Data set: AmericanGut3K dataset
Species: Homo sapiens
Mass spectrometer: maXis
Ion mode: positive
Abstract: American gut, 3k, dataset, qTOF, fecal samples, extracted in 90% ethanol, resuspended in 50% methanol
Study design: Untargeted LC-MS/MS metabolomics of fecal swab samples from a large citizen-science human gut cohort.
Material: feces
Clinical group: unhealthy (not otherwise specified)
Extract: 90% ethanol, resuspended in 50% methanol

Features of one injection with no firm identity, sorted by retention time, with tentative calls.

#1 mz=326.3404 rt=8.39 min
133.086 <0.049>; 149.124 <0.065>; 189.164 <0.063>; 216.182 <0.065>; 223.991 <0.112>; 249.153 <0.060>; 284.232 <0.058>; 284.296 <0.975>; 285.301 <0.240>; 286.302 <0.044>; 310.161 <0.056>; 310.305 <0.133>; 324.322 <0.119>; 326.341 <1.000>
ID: Ion formula C21H44NO+; adduct and structure open. This scan alone may not settle the call.

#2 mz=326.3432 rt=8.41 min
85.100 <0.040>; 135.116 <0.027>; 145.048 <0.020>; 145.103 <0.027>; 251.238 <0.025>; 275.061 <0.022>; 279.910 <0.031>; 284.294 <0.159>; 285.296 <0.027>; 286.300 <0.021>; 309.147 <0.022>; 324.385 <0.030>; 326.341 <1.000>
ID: Tentative composition C21H44NO+. This scan alone may not settle the call. Confidence 0.83.
Peaks: 85.100: C6H13+; 135.116: C10H15+; 284.294: C18H38NO+ loss of C3H6; 326.341: C21H44NO+ precursor

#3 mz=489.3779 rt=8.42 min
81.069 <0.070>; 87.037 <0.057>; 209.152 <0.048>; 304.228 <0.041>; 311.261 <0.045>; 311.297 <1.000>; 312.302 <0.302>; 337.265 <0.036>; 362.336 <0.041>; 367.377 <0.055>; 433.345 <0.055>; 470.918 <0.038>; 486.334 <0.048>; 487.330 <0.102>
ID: Ion formula C27H53O7+; adduct and structure open. This scan alone may not settle the call.

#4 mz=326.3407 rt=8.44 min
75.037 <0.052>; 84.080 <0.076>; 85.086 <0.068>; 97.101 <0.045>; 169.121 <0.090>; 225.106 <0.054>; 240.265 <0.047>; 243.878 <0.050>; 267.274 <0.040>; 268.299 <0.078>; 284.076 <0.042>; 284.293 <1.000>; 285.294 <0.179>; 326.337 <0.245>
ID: Ion formula C21H44NO+; adduct and structure open. This scan alone may not settle the call. Confidence 0.91.
Peaks: 84.080: C5H10N+; 97.101: C7H13+; 268.299: C18H38N+ loss of C3H6O; 284.293: C18H38NO+ loss of C3H6
Ranked candidates for C21H43NO [M+H]+: N-propan-2-yloctadecanamide, CCCCCCCCCCCCCCCCCC(=O)NC(C)C 0.10; 16-methyl-N-propan-2-ylheptadecanamide, CC(C)CCCCCCCCCCCCCCC(=O)NC(C)C 0.05; other 0.85

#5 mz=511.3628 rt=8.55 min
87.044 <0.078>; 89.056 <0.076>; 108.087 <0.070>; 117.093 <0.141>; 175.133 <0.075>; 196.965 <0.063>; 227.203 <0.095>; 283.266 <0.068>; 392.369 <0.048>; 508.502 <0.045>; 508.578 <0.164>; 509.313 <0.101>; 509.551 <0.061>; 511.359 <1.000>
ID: Tentative composition C27H52NaO7+. Another ion of the same compound would help confirm this.

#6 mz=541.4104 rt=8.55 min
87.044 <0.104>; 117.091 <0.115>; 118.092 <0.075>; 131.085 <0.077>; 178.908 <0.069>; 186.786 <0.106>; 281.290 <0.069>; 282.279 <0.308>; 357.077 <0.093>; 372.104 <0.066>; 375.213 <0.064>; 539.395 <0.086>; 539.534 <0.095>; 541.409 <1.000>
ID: Fragments with one fitting formula: 131.085 C10H11+, 117.091 C6H13O2+, 87.044 C4H7O2+.

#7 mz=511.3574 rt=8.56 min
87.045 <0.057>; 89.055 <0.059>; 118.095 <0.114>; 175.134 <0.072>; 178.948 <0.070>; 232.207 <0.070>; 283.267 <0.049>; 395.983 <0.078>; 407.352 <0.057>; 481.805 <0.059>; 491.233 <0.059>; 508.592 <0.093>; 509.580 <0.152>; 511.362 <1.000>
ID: Tentative composition C27H52NaO7+. Another ion of the same compound would help confirm this.

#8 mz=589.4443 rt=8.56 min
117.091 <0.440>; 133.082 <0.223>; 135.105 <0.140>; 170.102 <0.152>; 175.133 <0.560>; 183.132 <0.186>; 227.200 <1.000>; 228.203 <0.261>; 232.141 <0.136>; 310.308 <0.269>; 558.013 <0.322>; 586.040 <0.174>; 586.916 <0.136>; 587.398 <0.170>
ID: Tentative composition C36H61O6+. This scan alone may not settle the call.

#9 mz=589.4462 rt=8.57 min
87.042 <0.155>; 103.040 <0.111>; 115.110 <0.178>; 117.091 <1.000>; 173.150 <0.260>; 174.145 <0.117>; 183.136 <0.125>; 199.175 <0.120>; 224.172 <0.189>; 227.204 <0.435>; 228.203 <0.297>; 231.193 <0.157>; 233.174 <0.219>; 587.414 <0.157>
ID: Tentative composition C36H61O6+. This scan alone may not settle the call.

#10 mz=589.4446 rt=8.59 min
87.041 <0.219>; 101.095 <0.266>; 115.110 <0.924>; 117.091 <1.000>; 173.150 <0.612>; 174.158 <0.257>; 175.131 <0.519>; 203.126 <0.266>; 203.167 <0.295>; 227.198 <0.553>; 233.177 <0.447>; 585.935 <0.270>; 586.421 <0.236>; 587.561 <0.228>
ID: Tentative composition C36H61O6+. This scan alone may not settle the call.

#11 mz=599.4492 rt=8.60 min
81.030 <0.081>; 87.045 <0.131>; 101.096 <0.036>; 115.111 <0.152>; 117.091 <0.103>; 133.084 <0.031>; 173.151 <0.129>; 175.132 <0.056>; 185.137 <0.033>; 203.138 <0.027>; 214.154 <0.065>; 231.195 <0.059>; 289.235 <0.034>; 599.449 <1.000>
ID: Tentative composition C32H64NaO8+. This scan alone may not settle the call. Confidence 0.74.
Peaks: 81.030: C3H6NaO+; 87.045: C4H7O2+; 101.096: C6H13O+; 115.111: C7H15O+; 117.091: C6H13O2+; 175.132: C9H19O3+; 231.195: C13H27O3+; 599.449: C32H64NaO8+ precursor

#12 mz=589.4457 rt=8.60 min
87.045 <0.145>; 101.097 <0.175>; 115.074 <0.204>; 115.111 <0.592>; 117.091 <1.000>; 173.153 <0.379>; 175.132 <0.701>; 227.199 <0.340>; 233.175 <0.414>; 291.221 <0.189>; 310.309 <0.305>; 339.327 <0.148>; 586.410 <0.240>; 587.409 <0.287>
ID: Tentative composition C36H61O6+. Confidence 0.54.
Peaks: 101.097: C6H13O+; 115.074: C6H11O2+; 115.111: C7H15O+; 117.091: C6H13O2+; 173.153: C10H21O2+; 175.132: C9H19O3+; 227.199: C14H27O2+; 233.175: C12H25O4+; 339.327: C22H43O2+

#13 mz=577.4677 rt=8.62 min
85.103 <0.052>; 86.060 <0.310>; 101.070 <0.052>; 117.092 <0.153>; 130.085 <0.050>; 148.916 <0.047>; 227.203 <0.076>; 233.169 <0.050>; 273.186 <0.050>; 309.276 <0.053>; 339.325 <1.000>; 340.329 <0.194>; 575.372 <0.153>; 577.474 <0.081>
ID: Tentative composition C32H65O8+. This scan alone may not settle the call. Confidence 0.81.
Peaks: 117.092: C6H13O2+; 273.186: C18H25O2+; 339.325: C22H43O2+
Ranked candidates for C32H64O8 [M+H]+: CCCCCCCCCCCCCCCCCC(=O)OCCCCOCCOCCOCCOCCOCCO 0.10; CCCCCCCCC=CCCCCCCCCOCCOCCOCCOCCOCCOCCOCCO 0.03; other 0.87

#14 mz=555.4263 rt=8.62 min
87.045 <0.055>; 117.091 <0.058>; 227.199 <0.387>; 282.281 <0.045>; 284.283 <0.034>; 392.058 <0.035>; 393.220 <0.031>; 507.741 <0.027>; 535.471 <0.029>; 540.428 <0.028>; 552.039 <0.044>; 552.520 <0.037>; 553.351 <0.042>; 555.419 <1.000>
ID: Tentative composition C30H60NaO7+. This scan alone may not settle the call. Confidence 0.70.
Peaks: 117.091: C6H13O2+; 227.199: C14H27O2+; 555.419: C30H60NaO7+ precursor
Ranked candidates for C30H60O7 [M+Na]+: CCCCCCCCCCCC(=O)OCCOCCOCCOCCOCCOCCCCCCCC 0.42; other 0.58

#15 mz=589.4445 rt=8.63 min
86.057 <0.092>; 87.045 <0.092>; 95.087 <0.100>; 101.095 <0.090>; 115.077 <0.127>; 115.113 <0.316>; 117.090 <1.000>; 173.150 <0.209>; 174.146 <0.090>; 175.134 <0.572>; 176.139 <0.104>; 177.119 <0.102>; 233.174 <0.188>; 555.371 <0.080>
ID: Tentative composition C36H61O6+. This scan alone may not settle the call.
